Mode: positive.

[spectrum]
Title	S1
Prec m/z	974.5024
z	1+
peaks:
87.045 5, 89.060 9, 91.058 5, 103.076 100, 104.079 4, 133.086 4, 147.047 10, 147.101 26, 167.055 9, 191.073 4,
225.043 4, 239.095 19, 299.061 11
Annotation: Low-mass fragments fit 103.076 C5H11O2+, 89.060 C4H9O2+. RT = 9.7 min

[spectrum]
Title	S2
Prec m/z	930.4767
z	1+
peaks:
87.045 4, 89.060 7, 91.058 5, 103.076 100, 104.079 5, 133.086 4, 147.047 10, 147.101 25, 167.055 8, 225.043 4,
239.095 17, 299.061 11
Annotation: Low-mass fragments fit 103.076 C5H11O2+, 89.060 C4H9O2+. RT = 9.7 min

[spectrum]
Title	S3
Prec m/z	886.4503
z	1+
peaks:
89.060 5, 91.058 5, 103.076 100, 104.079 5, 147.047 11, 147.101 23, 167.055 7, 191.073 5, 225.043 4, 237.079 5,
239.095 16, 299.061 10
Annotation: Low-mass fragments fit 103.076 C5H11O2+, 89.060 C4H9O2+. RT = 9.7 min

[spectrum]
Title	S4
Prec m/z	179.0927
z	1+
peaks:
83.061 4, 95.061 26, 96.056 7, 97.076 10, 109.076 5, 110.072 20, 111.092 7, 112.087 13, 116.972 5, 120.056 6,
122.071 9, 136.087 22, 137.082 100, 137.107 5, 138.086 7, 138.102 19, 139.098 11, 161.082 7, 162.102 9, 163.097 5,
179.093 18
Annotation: Assigned ions: 137.082 C6H9N4+, 136.087 C7H10N3+, 112.087 C5H10N3+, 110.072 C5H8N3+, 97.076 C5H9N2+, 95.061 C5H7N2+. C8H11N4O+; most likely C8H10N4O as [M+H]+. No structure assigned. RT = 10.2 min

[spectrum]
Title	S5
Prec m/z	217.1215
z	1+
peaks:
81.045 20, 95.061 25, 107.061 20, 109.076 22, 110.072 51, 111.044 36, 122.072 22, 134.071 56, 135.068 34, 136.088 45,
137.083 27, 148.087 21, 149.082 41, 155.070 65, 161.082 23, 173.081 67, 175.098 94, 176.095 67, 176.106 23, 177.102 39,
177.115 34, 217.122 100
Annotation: Low-mass fragments fit 148.087 C8H10N3+, 134.071 C7H8N3+, 122.072 C6H8N3+, 110.072 C5H8N3+, 109.076 C6H9N2+, 95.061 C5H7N2+, 81.045 C4H5N2+. Commonly read as 110.072 (histidine immonium), though other structures fit. RT = 10.3 min

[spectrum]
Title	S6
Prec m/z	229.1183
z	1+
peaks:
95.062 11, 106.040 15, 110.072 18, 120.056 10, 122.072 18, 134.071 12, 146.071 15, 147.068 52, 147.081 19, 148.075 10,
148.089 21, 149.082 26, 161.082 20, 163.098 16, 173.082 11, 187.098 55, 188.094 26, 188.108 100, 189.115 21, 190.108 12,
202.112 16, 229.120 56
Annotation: Best ion formula, uncertain: C11H13N6+. The call may need more than this one scan. RT = 10.4 min

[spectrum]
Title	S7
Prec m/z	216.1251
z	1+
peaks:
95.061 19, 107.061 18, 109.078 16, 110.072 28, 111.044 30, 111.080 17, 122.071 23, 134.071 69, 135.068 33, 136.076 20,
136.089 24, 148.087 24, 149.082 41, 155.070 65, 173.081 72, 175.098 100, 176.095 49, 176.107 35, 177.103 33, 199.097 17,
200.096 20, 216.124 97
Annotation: Best ion formula, uncertain: C11H14N5+. This ion alone may not settle the call. RT = 10.4 min

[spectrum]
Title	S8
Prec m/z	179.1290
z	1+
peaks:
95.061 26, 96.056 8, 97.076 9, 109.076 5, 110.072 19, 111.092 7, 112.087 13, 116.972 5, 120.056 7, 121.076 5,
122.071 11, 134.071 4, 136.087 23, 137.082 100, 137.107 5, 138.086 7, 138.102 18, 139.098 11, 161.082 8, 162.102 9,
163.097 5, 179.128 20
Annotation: Composition C9H15N4+; not identified further. This scan alone may not settle the call. RT = 10.4 min

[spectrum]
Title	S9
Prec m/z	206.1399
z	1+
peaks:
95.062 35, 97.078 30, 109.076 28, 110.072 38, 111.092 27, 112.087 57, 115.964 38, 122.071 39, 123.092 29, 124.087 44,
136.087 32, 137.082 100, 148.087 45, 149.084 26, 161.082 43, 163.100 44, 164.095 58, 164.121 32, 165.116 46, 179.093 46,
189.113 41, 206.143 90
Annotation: Losses from the precursor: NH3 to 189.113, C2H7N to 161.082. Low-mass fragments fit 148.087 C8H10N3+, 136.087 C7H10N3+, 124.087 C6H10N3+, 123.092 C7H11N2+, 122.071 C6H8N3+, 112.087 C5H10N3+, 111.092 C6H11N2+, 109.076 C6H9N2+. RT = 10.4 min

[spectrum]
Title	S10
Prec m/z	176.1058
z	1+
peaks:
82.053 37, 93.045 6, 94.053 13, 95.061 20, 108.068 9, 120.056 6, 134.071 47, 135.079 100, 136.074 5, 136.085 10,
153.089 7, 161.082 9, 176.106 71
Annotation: Low-mass fragments fit 134.071 C7H8N3+, 120.056 C6H6N3+. RT = 10.5 min

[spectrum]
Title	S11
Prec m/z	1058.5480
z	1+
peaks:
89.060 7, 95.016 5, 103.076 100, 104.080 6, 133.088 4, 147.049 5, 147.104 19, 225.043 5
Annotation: Low-mass fragments fit 103.076 C5H11O2+, 89.060 C4H9O2+. RT = 10.6 min

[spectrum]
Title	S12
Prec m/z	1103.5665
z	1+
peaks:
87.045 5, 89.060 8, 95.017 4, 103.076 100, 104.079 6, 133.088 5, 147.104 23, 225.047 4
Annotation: Low-mass fragments fit 103.076 C5H11O2+, 89.060 C4H9O2+. RT = 10.6 min

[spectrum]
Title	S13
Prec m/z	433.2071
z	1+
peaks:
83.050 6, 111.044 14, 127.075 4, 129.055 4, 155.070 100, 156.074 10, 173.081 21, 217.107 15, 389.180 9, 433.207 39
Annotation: Fragments: 217.107 C10H17O5+, 173.081 C8H13O4+. [M+H]+ of C20H32O10; best candidate, uncertain: 1,4,7,14,17,20-hexaoxacyclohexacosane-8,13,21,26-tetrone, O=C1CCCCC(=O)OCCOCCOC(=O)CCCCC(=O)OCCOCCO1. Class: Carboxylic acids and derivatives. RT = 10.6 min.
Chance of each structure for C20H32O10 [M+H]+: 1,4,7,14,17,20-hexaoxacyclohexacosane-8,13,21,26-tetrone, O=C1CCCCC(=O)OCCOCCOC(=O)CCCCC(=O)OCCOCCO1, p=0.67; not listed, p=0.33

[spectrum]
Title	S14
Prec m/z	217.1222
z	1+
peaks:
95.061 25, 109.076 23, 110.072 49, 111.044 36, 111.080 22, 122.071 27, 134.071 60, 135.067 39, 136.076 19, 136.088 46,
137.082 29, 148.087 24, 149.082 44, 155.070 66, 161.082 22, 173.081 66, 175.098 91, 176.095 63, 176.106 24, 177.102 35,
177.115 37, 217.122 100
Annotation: Low-mass fragments fit 148.087 C8H10N3+, 110.072 C5H8N3+, 109.076 C6H9N2+, 95.061 C5H7N2+. Commonly read as 110.072 (histidine immonium), though other structures fit. RT = 10.6 min

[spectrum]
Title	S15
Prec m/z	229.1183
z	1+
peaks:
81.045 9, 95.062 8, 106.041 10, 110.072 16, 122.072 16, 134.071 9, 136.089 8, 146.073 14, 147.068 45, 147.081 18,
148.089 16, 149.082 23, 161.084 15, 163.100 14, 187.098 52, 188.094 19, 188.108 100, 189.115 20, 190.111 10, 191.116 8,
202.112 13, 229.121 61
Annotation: Best ion formula, uncertain: C11H13N6+. The call may need more than this one scan. Some main peaks are unassigned, so the spectrum may be mixed. RT = 10.7 min

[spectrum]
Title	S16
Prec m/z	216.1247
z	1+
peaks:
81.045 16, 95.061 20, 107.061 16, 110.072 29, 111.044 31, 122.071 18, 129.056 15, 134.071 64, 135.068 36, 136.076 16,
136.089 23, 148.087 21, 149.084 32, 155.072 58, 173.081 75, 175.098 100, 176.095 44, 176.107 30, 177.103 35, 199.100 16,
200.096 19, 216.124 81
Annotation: Best ion formula, uncertain: C11H14N5+. This ion alone may not settle the call. RT = 10.7 min

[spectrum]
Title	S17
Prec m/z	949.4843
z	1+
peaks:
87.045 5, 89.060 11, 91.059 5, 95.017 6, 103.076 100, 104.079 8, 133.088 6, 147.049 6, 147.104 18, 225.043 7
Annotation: Low-mass fragments fit 103.076 C5H11O2+, 89.060 C4H9O2+. RT = 10.7 min

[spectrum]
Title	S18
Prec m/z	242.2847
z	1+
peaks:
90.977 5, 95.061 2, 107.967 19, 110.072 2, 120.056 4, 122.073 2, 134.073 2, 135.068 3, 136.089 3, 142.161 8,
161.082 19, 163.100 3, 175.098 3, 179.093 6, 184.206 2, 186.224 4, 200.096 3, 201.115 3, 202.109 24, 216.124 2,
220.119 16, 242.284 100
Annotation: Best ion formula, uncertain: C16H36N+. RT = 10.8 min

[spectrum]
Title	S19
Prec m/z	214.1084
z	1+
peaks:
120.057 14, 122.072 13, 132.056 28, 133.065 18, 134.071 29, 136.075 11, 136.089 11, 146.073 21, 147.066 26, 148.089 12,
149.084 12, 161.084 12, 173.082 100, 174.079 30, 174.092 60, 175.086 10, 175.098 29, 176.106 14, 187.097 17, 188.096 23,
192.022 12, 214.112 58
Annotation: Losses from the precursor: HCN to 187.097. Low-mass fragments fit 134.071 C7H8N3+, 132.056 C7H6N3+. RT = 10.8 min

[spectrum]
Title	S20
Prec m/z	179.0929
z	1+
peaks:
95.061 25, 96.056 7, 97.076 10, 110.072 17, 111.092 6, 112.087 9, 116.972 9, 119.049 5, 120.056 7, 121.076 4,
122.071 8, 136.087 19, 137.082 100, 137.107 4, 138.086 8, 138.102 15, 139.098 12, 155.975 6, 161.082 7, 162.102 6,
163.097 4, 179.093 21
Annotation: Assigned ions: 137.082 C6H9N4+, 95.061 C5H7N2+. C8H11N4O+; most likely C8H10N4O as [M+H]+. No structure assigned. RT = 10.8 min

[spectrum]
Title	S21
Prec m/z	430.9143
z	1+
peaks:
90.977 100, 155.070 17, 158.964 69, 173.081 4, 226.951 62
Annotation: Probably not a sample metabolite as such: salt cluster ion, C6H6O12Na7+. RT = 10.8 min

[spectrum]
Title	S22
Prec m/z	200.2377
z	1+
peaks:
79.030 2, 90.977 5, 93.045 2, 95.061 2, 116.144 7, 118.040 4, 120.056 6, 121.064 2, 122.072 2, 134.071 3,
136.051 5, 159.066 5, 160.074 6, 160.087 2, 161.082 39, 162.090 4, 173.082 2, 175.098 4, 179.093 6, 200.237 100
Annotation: Best ion formula, uncertain: C13H30N+. This scan alone may not settle the call. RT = 10.8 min

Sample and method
Organism: Homo sapiens
Acquired on: Q Exactive
Study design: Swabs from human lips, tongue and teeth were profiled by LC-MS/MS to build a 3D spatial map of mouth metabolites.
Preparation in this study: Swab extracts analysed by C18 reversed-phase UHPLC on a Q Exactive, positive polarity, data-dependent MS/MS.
Material: mouth swab
Method: C18 RP-UHPLC, Q Exactive, positive mode
Title: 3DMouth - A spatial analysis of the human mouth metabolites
Tags: Human, Swab, Mouth, Teeth
MassIVE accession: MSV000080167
